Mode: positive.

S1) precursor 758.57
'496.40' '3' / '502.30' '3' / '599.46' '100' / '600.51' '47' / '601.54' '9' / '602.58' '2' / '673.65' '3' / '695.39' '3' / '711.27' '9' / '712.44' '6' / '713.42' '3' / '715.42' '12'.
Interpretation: Best ion formula, uncertain: C42H81NO8P+. This spectrum alone may not be enough to confirm it. RT = 35.3 min CE 35.

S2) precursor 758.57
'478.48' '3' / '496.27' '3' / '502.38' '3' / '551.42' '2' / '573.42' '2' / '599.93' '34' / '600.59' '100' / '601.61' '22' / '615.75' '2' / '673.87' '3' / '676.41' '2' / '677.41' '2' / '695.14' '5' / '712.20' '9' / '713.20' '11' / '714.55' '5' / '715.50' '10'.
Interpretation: Best ion formula, uncertain: C42H81NO8P+. This spectrum alone may not be enough to confirm it. RT = 35.3 min CE 35.

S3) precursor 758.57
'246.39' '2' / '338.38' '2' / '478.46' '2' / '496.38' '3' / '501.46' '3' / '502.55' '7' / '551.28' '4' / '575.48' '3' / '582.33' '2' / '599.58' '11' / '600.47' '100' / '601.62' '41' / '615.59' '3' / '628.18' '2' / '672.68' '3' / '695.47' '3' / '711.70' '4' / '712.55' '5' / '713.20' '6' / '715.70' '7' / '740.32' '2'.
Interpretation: Best ion formula, uncertain: C42H81NO8P+. This spectrum alone may not be enough to confirm it. RT = 35.3 min CE 35.

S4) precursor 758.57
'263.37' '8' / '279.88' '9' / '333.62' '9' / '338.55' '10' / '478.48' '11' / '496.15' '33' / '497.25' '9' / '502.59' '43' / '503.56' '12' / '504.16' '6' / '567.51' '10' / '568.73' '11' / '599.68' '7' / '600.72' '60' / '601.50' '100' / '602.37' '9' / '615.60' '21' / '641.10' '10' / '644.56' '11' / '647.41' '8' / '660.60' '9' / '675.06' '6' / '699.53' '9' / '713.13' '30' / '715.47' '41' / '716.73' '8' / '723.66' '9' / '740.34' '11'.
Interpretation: Best ion formula, uncertain: C42H81NO8P+. This spectrum alone may not be enough to confirm it. RT = 35.4 min CE 35.

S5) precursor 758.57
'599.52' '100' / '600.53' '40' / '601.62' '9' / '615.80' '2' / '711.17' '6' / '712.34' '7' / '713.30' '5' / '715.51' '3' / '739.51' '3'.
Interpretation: Best ion formula, uncertain: C42H81NO8P+. This spectrum alone may not be enough to confirm it. RT = 35.4 min CE 35.

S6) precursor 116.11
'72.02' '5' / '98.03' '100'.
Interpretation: Best ion formula, uncertain: C6H14NO+. This spectrum alone may not be enough to confirm it. RT = 35.4 min CE 35.

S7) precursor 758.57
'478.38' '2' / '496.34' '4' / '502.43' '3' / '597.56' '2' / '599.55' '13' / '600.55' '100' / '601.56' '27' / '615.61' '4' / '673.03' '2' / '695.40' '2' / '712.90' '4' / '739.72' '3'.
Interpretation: Best ion formula, uncertain: C42H81NO8P+. This spectrum alone may not be enough to confirm it. RT = 35.5 min CE 35.

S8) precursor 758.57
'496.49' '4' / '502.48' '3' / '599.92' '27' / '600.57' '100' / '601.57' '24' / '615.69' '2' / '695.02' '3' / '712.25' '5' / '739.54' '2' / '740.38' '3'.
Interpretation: Best ion formula, uncertain: C42H81NO8P+. This spectrum alone may not be enough to confirm it. RT = 35.5 min CE 35.

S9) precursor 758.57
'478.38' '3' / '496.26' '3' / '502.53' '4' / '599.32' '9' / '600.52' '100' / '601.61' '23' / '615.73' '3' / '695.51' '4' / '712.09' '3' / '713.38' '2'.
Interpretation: Best ion formula, uncertain: C42H81NO8P+. This spectrum alone may not be enough to confirm it. RT = 35.5 min CE 35.

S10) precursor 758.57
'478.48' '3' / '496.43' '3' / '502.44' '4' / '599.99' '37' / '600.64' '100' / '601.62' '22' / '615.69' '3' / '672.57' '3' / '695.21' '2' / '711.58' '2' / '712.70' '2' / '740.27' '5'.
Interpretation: Best ion formula, uncertain: C42H81NO8P+. This spectrum alone may not be enough to confirm it. RT = 35.6 min CE 35.

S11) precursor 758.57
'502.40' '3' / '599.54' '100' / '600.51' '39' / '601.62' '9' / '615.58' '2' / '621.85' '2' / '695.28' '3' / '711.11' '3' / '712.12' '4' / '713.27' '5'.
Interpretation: Best ion formula, uncertain: C42H81NO8P+. This spectrum alone may not be enough to confirm it. RT = 35.6 min CE 35.

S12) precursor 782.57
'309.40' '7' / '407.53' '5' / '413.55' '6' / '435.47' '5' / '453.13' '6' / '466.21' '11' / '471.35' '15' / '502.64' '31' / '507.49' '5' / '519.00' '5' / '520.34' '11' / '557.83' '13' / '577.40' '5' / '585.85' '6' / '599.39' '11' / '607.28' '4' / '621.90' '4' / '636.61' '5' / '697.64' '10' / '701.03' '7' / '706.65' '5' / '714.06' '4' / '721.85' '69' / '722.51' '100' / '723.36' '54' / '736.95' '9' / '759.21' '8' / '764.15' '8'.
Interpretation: Best ion formula, uncertain: C44H81NO8P+. This spectrum alone may not be enough to confirm it. RT = 35.7 min CE 35.

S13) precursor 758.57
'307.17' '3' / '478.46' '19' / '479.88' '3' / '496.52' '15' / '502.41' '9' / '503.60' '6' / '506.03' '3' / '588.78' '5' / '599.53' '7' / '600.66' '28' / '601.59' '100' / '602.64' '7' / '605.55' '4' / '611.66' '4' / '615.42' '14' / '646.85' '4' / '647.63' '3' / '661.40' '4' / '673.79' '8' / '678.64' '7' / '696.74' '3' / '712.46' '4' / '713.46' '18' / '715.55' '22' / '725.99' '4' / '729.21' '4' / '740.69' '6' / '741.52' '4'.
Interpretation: Best ion formula, uncertain: C42H81NO8P+. This spectrum alone may not be enough to confirm it. RT = 35.7 min CE 35.

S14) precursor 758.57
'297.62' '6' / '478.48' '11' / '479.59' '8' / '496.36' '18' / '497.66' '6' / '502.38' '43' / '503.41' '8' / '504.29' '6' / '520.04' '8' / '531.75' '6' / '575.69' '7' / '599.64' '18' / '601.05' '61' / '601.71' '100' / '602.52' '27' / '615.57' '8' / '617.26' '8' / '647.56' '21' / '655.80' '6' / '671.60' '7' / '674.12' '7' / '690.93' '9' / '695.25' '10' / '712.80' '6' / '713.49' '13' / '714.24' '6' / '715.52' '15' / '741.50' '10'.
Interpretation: Best ion formula, uncertain: C42H81NO8P+. This spectrum alone may not be enough to confirm it. RT = 35.7 min CE 35.

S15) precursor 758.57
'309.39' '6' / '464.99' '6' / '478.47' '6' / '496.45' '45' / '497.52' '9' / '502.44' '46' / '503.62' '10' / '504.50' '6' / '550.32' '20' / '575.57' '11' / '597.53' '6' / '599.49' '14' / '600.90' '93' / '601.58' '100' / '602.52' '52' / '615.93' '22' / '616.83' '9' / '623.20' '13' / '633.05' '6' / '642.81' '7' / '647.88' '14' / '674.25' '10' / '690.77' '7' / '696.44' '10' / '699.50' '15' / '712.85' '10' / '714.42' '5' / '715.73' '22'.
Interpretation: Best ion formula, uncertain: C42H81NO8P+. This spectrum alone may not be enough to confirm it. RT = 35.7 min CE 35.

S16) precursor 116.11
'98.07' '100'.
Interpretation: Best ion formula, uncertain: C6H14NO+. This spectrum alone may not be enough to confirm it. RT = 35.7 min CE 35.

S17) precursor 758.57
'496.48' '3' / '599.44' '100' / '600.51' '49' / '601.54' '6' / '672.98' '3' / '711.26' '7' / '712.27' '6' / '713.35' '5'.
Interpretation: Best ion formula, uncertain: C42H81NO8P+. This spectrum alone may not be enough to confirm it. RT = 35.8 min CE 35.

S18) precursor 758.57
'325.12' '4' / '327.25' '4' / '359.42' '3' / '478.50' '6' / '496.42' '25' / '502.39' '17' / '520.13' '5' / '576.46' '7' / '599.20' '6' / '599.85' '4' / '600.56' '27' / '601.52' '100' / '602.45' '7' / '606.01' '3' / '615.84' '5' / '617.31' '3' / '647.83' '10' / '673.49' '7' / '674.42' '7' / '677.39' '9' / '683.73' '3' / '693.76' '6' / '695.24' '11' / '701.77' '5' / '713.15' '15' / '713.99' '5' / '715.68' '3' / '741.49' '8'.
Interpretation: Best ion formula, uncertain: C42H81NO8P+. This spectrum alone may not be enough to confirm it. RT = 35.8 min CE 35.

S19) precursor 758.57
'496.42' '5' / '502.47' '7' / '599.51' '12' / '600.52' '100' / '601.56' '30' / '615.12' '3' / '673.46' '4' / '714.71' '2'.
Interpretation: Best ion formula, uncertain: C42H81NO8P+. This spectrum alone may not be enough to confirm it. RT = 35.8 min CE 35.

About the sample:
Listed for the study as a whole: Medicago truncatula, blank sample
Mass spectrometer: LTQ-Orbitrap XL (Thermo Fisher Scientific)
Sample: organism: Medicago truncatula; cultivar: Jemalong A17; treatment: Unlabeled; tissue: shoot
Study: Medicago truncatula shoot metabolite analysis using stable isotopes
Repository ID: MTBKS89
